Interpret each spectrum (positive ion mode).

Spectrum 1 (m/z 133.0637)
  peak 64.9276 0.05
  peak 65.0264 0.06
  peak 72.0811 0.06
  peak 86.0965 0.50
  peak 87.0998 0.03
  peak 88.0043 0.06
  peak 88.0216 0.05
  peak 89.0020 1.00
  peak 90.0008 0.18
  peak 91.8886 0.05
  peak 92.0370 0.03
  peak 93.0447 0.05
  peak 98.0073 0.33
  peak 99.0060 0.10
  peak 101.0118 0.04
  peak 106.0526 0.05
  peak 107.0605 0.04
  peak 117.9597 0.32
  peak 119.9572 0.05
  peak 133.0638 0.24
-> Small ions: 86.0965 C5H12N+, 72.0811 C4H10N+. Formula: undetermined. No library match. Retention time: 407 s.

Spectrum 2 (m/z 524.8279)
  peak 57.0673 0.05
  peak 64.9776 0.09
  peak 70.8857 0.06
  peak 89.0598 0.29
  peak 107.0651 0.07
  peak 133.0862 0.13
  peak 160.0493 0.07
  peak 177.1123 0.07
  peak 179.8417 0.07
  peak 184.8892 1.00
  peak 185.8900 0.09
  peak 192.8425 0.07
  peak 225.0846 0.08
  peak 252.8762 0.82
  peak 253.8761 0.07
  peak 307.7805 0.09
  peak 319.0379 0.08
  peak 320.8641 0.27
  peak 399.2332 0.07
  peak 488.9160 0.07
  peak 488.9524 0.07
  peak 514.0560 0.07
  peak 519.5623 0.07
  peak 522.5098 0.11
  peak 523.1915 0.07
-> Likely inorganic or metal-containing ion. Retention time: 407 s.

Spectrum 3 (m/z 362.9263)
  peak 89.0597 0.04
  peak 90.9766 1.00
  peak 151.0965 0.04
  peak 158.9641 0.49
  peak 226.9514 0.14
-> Probably not a sample metabolite as such: salt cluster ion, C5H5O10Na6+. Retention time: 409 s.

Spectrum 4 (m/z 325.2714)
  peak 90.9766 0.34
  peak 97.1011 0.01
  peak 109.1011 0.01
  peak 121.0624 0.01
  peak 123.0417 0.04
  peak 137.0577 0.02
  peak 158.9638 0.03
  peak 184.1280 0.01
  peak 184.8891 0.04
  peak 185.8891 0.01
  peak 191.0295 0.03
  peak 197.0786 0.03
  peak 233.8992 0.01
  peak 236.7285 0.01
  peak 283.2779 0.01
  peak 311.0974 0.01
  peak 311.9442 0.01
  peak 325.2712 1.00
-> Composition C18H38NaO3+; not identified further. This ion alone may not settle the call. Retention time: 409 s.

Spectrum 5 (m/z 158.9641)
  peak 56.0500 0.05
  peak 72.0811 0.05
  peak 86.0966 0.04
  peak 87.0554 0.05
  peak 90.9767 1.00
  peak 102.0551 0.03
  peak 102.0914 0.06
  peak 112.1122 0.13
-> Formula: undetermined. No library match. Retention time: 409 s.

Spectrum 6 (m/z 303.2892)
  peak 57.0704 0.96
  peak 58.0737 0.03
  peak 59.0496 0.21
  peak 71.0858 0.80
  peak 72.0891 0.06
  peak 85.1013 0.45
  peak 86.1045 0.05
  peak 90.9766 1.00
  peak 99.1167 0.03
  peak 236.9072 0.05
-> Composition C18H39O3+; not identified further. Retention time: 410 s.
Assigned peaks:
  57.0704 C4H9+
  59.0496 C3H7O+
  71.0858 C5H11+
  85.1013 C6H13+

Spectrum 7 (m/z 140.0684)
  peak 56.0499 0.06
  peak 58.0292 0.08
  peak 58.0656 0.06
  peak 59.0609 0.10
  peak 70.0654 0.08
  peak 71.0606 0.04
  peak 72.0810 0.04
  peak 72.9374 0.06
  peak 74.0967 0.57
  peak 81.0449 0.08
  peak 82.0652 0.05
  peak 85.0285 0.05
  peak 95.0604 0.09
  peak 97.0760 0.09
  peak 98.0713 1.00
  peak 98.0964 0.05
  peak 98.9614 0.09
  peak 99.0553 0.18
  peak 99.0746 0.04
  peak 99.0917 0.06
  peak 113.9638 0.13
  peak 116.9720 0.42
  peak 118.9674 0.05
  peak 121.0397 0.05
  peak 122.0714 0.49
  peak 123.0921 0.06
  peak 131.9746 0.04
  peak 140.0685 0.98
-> Small ions: 99.0553 C4H7N2O+, 98.0713 C4H8N3+, 95.0604 C5H7N2+, 81.0449 C4H5N2+, 70.0654 C4H8N+, 59.0609 C2H7N2+, 58.0656 C3H8N+, 58.0292 C2H4NO+, 56.0499 C3H6N+. Formula: undetermined. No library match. Retention time: 411 s.

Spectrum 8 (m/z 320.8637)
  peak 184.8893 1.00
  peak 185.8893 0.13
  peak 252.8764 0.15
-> Likely inorganic or metal-containing ion. Retention time: 414 s.

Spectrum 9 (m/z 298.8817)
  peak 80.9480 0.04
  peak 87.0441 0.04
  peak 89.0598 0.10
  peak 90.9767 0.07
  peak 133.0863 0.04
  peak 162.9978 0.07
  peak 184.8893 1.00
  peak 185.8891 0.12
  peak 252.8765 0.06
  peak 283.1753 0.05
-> Likely inorganic or metal-containing ion. Retention time: 415 s.

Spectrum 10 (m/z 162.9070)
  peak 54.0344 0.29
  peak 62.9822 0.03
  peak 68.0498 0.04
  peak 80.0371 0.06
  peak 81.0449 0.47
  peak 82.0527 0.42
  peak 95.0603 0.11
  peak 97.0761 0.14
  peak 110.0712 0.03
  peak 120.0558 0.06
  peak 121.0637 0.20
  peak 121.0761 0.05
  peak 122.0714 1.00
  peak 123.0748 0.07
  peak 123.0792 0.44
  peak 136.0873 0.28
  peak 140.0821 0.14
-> Formula: undetermined. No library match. Retention time: 421 s.

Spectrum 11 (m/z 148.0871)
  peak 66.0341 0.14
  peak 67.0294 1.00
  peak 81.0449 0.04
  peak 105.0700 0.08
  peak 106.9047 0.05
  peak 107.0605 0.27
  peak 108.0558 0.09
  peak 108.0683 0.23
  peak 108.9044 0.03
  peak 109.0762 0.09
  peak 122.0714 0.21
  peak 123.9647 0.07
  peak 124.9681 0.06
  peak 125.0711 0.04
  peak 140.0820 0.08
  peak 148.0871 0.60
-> Tentative composition C8H10N3+. Retention time: 421 s.
Assigned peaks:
  66.0341 C4H4N+
  67.0294 C3H3N2+
  81.0449 C4H5N2+
  107.0605 C6H7N2+
  108.0558 C5H6N3+
  108.0683 C6H8N2+•
  109.0762 C6H9N2+
  122.0714 C6H8N3+
  148.0871 C8H10N3+ (precursor)

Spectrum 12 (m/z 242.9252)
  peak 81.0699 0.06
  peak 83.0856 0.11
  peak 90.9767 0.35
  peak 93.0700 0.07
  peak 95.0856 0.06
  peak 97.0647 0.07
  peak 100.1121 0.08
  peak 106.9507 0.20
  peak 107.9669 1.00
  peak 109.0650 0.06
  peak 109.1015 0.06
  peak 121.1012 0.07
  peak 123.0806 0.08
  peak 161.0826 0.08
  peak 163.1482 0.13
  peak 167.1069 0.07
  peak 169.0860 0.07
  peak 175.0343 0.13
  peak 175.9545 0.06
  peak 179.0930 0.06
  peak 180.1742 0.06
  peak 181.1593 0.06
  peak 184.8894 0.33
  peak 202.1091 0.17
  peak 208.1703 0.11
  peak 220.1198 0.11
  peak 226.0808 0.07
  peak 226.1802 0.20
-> Likely inorganic or metal-containing ion. A better scan would help confirm this. Retention time: 423 s.

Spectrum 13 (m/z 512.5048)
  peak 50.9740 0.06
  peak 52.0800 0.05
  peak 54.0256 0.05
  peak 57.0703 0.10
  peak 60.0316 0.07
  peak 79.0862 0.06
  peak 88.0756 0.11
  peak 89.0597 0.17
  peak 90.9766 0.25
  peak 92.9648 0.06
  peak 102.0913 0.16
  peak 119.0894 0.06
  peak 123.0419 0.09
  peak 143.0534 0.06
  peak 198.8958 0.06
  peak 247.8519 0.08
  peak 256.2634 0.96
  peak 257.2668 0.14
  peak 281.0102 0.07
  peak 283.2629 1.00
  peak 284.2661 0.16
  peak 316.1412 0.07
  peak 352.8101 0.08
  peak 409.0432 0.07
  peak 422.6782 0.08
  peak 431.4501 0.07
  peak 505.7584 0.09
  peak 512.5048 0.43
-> Tentative composition C32H66NO3+. Retention time: 424 s.
Assigned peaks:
  57.0703 C4H9+
  88.0756 C4H10NO+
  102.0913 C5H12NO+
  256.2634 C16H34NO+
  283.2629 C18H35O2+
  512.5048 C32H66NO3+ (precursor)

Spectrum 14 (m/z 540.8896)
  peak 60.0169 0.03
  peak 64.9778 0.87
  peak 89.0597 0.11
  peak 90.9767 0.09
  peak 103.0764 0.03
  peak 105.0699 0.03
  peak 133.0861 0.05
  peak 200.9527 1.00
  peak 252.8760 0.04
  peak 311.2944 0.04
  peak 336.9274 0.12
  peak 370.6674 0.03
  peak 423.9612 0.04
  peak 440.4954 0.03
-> Likely inorganic or metal-containing ion. Retention time: 425 s.

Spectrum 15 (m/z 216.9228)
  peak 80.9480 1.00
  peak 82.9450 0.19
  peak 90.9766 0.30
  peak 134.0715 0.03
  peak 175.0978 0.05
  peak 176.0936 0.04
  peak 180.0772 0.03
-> Likely inorganic or metal-containing ion. Retention time: 428 s.

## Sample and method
Sample metadata: blank or medium control
